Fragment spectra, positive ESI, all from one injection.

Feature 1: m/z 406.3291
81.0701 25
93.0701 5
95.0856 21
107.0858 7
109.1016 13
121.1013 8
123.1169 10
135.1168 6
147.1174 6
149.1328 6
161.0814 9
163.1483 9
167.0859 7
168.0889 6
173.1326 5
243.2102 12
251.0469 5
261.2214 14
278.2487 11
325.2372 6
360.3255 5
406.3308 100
Tentative composition C23H45NNaO3+. This ion alone may not settle the call. Estimated probability 0.81. Observed at 658 s.
Peak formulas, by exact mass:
81.0701 C6H9+
93.0701 C7H9+
95.0856 C7H11+
107.0858 C8H11+
109.1016 C8H13+
121.1013 C9H13+
123.1169 C9H15+
135.1168 C10H15+
147.1174 C11H15+
149.1328 C11H17+
163.1483 C12H19+
173.1326 C13H17+
278.2487 C18H32NO+
406.3308 C23H45NNaO3+ (precursor)

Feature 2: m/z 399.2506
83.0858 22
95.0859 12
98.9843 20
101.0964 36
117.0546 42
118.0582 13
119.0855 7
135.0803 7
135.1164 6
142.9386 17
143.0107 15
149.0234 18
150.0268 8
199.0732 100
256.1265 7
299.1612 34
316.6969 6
Likely Tri(butoxyethyl)phosphate, CCCCOCCOP(=O)(OCCOCCCC)OCCOCCCC or a close isomer (C18H39O7P, [M+H]+). Estimated probability 0.71. Observed at 660 s.
Possible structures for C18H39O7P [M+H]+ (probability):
12% Tri(butoxyethyl)phosphate, CCCCOCCOP(=O)(OCCOCCCC)OCCOCCCC
88% something else
Peak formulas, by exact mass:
83.0858 C6H11+
95.0859 C7H11+
98.9843 H4O4P+
101.0964 C6H13O+
117.0546 C5H9O3+
119.0855 C9H11+
135.0803 C9H11O+
135.1164 C10H15+
143.0107 C2H8O5P+
199.0732 C6H16O5P+
299.1612 C12H28O6P+

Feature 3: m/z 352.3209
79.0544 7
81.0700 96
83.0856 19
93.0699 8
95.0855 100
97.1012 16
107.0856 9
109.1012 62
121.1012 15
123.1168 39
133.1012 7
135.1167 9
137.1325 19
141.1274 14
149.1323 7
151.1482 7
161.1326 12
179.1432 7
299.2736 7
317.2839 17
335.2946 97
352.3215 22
Tentatively the lipid FA 22:3 (C22H38O2, [M+NH4]+). Estimated probability 0.55. Observed at 661 s.
Peak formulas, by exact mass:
79.0544 C6H7+
81.0700 C6H9+
83.0856 C6H11+
93.0699 C7H9+
95.0855 C7H11+
97.1012 C7H13+
107.0856 C8H11+
109.1012 C8H13+
121.1012 C9H13+
123.1168 C9H15+
133.1012 C10H13+
135.1167 C10H15+
137.1325 C10H17+
141.1274 C9H17O+
149.1323 C11H17+
151.1482 C11H19+
161.1326 C12H17+
179.1432 C12H19O+
299.2736 C22H35+
317.2839 C22H37O+
335.2946 C22H39O2+
352.3215 C22H42NO2+ (precursor)

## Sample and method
Source given for the study: environmental samples
Acquired on: Q Exactive
Study design: Dissolved organic matter was collected from the Eastern Tropical North Pacific oxygen minimum zone on cruises, plus Station M and GOSHIP samples. The design covers depth profiles, OMZ, oxycline and surface waters, and incubation experiments.
Sample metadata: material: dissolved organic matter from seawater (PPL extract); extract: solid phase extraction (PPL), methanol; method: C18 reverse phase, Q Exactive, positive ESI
Project: Lab ETNP 2017 and 2018
